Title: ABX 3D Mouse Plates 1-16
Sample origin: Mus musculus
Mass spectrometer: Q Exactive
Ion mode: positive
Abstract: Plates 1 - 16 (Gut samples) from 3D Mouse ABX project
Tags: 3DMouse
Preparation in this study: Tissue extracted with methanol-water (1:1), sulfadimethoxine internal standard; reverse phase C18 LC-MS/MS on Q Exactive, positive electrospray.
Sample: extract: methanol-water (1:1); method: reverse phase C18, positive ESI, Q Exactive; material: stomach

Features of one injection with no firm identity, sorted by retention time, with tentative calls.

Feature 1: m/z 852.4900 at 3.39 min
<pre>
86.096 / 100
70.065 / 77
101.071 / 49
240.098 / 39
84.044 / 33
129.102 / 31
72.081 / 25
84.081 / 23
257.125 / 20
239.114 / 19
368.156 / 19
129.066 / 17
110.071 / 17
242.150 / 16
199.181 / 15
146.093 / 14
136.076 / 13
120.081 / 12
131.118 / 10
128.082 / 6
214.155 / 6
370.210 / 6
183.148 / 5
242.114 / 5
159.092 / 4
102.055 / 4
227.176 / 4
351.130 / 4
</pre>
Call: By mass alone: 146.093 C5H12N3O2+, 136.076 C8H10NO+, 131.118 C6H15N2O+, 129.102 C6H13N2O+, 129.066 C5H9N2O2+, 128.082 C5H10N3O+, 120.081 C8H10N+, 110.071 C5H8N3+, 101.071 C4H9N2O+, 86.096 C5H12N+, 84.081 C5H10N+, 84.044 C4H6NO+, 72.081 C4H10N+, 70.065 C4H8N+. Possible markers: 110.071 (histidine immonium), 86.096 (leucine or isoleucine immonium), 84.081 (lysine or pipecolate immonium).

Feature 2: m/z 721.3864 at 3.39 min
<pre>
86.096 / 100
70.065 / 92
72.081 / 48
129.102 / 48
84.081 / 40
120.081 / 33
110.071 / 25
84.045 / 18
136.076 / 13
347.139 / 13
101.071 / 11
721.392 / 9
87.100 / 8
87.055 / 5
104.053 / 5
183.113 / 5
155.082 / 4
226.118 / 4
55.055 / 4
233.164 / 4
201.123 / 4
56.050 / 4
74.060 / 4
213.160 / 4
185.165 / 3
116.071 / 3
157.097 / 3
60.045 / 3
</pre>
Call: Tentative composition C33H53N8O10+. This ion alone may not settle the call.
Peak assignments: m/z 721.392 C33H53N8O10+ (precursor); m/z 347.139 C21H19N2O3+; m/z 226.118 C10H16N3O3+; m/z 183.113 C9H15N2O2+; m/z 155.082 C7H11N2O2+; m/z 136.076 C8H10NO+; m/z 129.102 C6H13N2O+; m/z 120.081 C8H10N+; m/z 110.071 C5H8N3+; m/z 101.071 C4H9N2O+; m/z 87.055 C3H7N2O+; m/z 86.096 C5H12N+; m/z 84.081 C5H10N+; m/z 84.045 C4H6NO+; m/z 72.081 C4H10N+; m/z 70.065 C4H8N+; m/z 55.055 C4H7+

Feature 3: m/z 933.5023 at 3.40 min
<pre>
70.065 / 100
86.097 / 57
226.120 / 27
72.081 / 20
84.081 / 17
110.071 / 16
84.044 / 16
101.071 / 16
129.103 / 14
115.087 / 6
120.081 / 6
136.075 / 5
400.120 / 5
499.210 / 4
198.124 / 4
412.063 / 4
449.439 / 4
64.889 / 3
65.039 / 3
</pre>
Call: By mass alone: 136.075 C8H10NO+, 129.103 C6H13N2O+, 120.081 C8H10N+, 115.087 C5H11N2O+, 110.071 C5H8N3+, 101.071 C4H9N2O+, 86.097 C5H12N+, 84.081 C5H10N+, 84.044 C4H6NO+, 72.081 C4H10N+, 70.065 C4H8N+. Possible markers: 110.071 (histidine immonium), 86.097 (leucine or isoleucine immonium), 84.081 (lysine or pipecolate immonium).

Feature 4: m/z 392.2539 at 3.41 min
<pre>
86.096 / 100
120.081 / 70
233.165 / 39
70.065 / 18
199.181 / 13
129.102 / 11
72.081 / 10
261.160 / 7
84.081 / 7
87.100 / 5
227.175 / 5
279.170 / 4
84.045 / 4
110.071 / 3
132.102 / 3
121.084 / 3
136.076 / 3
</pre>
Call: [M+H]+ of C21H33N3O4; a weak lead is Leu-Phe-Ile, CCC(C)C(NC(=O)C(Cc1ccccc1)NC(=O)C(N)CC(C)C)C(=O)O or something close to it.
Peak assignments: m/z 279.170 C15H23N2O3+; m/z 261.160 C15H21N2O2+; m/z 233.165 C14H21N2O+; m/z 227.175 C12H23N2O2+; m/z 199.181 C11H23N2O+; m/z 129.102 C6H13N2O+; m/z 120.081 C8H10N+; m/z 86.096 C5H12N+; m/z 84.081 C5H10N+; m/z 84.045 C4H6NO+; m/z 72.081 C4H10N+; m/z 70.065 C4H8N+
Ranked candidates for C21H33N3O4 [M+H]+: 0.09 Ile-Phe-Ile, CCC(C)C(N)C(=O)NC(Cc1ccccc1)C(=O)NC(C(=O)O)C(C)CC; 0.07 Leu-Phe-Ile, CCC(C)C(NC(=O)C(Cc1ccccc1)NC(=O)C(N)CC(C)C)C(=O)O; 0.05 Leu-Phe-Leu, CC(C)CC(N)C(=O)NC(Cc1ccccc1)C(=O)NC(CC(C)C)C(=O)O; 0.03 Ile-Phe-Leu, CCC(C)C(N)C(=O)NC(Cc1ccccc1)C(=O)NC(CC(C)C)C(=O)O; 0.76 other

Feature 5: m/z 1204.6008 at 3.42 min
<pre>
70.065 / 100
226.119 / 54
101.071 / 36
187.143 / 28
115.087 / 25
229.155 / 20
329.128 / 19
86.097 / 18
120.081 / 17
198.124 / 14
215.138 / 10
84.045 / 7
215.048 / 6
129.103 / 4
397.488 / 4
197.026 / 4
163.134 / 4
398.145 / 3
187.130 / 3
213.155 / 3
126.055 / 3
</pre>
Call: Tentative composition C54H86N13O16S+.
Peak assignments: m/z 229.155 C11H21N2O3+; m/z 215.138 C10H19N2O3+; m/z 187.143 C9H19N2O2+; m/z 120.081 C8H10N+; m/z 115.087 C5H11N2O+; m/z 101.071 C4H9N2O+; m/z 86.097 C5H12N+; m/z 84.045 C4H6NO+; m/z 70.065 C4H8N+

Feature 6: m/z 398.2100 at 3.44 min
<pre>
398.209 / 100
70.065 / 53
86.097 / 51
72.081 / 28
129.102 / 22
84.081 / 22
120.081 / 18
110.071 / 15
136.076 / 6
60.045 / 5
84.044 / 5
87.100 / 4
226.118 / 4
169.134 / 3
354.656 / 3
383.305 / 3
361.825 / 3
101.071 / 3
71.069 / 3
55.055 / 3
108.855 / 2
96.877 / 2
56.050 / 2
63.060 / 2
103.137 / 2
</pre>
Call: Tentative formulas, best first: C19H32N3O4S+, score 0.45. By mass alone: 169.134 C9H17N2O+, 136.076 C8H10NO+, 129.102 C6H13N2O+, 120.081 C8H10N+, 110.071 C5H8N3+, 101.071 C4H9N2O+, 86.097 C5H12N+, 84.081 C5H10N+, 84.044 C4H6NO+, 72.081 C4H10N+, 70.065 C4H8N+, 60.045 C2H6NO+. Possible markers: 120.081 (phenylalanine immonium), 110.071 (histidine immonium), 86.097 (leucine or isoleucine immonium).

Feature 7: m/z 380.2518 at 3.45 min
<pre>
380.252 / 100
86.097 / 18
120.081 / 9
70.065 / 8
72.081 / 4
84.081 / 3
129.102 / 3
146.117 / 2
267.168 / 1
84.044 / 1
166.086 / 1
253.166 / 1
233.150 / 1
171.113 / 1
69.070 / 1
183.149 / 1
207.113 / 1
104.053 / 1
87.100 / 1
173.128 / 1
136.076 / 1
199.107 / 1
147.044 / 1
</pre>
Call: C18H35N3NaO4+; most likely C18H35N3O4 as [M+Na]+. No structure assigned. This ion alone may not settle the call.
Peak assignments: m/z 380.252 C18H35N3NaO4+ (precursor); m/z 267.168 C12H24N2NaO3+; m/z 233.150 C10H21N2O4+; m/z 207.113 C11H15N2O2+; m/z 183.149 C10H19N2O+; m/z 173.128 C8H17N2O2+; m/z 171.113 C8H15N2O2+; m/z 166.086 C9H12NO2+; m/z 146.117 C7H16NO2+; m/z 136.076 C8H10NO+; m/z 129.102 C6H13N2O+; m/z 120.081 C8H10N+; m/z 86.097 C5H12N+; m/z 84.081 C5H10N+; m/z 84.044 C4H6NO+; m/z 72.081 C4H10N+; m/z 70.065 C4H8N+; m/z 69.070 C5H9+

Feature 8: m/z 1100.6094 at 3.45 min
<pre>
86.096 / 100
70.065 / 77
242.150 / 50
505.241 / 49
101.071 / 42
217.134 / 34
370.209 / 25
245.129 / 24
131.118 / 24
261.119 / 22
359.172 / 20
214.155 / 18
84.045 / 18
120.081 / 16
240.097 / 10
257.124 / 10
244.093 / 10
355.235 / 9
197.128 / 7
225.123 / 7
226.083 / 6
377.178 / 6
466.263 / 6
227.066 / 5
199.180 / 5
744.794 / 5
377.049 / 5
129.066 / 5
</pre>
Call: By mass alone: 131.118 C6H15N2O+, 129.066 C5H9N2O2+, 120.081 C8H10N+, 101.071 C4H9N2O+, 86.096 C5H12N+, 84.045 C4H6NO+, 70.065 C4H8N+. Possible markers: 120.081 (phenylalanine immonium), 86.096 (leucine or isoleucine immonium), 84.045 (glutamate or glutamine fragment).
